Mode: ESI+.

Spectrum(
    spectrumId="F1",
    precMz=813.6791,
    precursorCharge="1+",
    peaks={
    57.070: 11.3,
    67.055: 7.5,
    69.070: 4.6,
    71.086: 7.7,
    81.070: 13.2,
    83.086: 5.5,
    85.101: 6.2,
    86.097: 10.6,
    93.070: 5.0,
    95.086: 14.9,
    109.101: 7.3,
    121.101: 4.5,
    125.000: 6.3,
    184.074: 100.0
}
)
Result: Low-mass fragments fit 109.101 C8H13+, 95.086 C7H11+, 86.097 C5H12N+, 85.101 C6H13+, 83.086 C6H11+, 81.070 C6H9+, 71.086 C5H11+, 67.055 C5H7+, 57.070 C4H9+. Formula: undetermined. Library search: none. Elutes at 445 s.

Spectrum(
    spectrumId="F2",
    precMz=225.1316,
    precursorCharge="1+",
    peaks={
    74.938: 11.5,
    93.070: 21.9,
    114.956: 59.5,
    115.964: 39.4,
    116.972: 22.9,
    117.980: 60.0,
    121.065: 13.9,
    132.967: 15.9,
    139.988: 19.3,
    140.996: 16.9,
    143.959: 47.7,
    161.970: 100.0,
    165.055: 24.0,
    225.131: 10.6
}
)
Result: Low-mass fragments fit 121.065 C8H9O+, 93.070 C7H9+. Formula: undetermined. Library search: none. Elutes at 237 s.

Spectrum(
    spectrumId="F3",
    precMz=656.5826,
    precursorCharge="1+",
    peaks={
    57.070: (10.6, "C4H9+"),
    67.055: (7.4, "C5H7+"),
    71.086: (6.9, "C5H11+"),
    81.070: (7.4, "C6H9+"),
    87.044: (7.8, "C4H7O2+"),
    89.060: 100.0,
    95.086: (11.5, "C7H11+"),
    109.101: (8.0, "C8H13+"),
    133.086: 49.4,
    215.008: 5.6,
    384.320: 6.5,
    393.724: 5.6,
    463.871: 6.0,
    540.459: 6.3
}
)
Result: Tentative composition C39H78NO6+. Estimated probability 0.85. Elutes at 356 s.

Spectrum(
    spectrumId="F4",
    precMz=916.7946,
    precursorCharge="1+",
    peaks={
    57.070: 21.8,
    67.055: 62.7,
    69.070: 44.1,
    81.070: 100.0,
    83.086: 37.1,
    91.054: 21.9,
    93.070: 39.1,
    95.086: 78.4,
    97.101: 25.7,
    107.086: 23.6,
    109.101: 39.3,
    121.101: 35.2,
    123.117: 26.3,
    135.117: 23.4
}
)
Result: Low-mass fragments fit 135.117 C10H15+, 123.117 C9H15+, 121.101 C9H13+, 109.101 C8H13+, 107.086 C8H11+, 97.101 C7H13+, 95.086 C7H11+, 93.070 C7H9+, 91.054 C7H7+, 83.086 C6H11+, 81.070 C6H9+, 69.070 C5H9+, 67.055 C5H7+, 57.070 C4H9+. Commonly read as 91.054 (benzyl or tropylium), though other structures fit. Formula: undetermined. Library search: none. Elutes at 413 s.

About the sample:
Mass spectrometer: Q Exactive
Study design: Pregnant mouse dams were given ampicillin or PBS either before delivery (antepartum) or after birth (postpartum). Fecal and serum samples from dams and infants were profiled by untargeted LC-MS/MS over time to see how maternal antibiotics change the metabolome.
Method: C18 positive mode DDA Q Exactive
Run type: blank
Study: Maternal Infant Mouse Antibiotics
